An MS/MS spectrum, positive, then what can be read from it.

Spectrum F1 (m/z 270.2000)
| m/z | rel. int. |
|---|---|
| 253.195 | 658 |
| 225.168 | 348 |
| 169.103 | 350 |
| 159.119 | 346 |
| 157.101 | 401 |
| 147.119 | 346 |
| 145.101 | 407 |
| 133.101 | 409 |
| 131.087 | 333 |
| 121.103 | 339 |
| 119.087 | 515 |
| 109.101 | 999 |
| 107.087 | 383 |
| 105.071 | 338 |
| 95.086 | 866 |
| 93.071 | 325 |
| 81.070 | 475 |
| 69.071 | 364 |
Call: Small ions: 109.101 C8H13+, 95.086 C7H11+, 93.071 C7H9+, 81.070 C6H9+, 69.071 C5H9+. Observed at 3.7 min.

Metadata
Organism: Mus musculus
Mass spectrometer: Q Exactive
Study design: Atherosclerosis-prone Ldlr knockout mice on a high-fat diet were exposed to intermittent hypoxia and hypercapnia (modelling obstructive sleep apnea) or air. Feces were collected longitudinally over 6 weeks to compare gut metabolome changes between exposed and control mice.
Treatment: intermittent hypoxia and hypercapnia
Time: age 13.5 weeks
Health: obstructive sleep apnea model
Material: feces
Method: RPLC positive mode Q Exactive
Medium: high-fat diet
Genotype: Ldlr knockout
Dataset: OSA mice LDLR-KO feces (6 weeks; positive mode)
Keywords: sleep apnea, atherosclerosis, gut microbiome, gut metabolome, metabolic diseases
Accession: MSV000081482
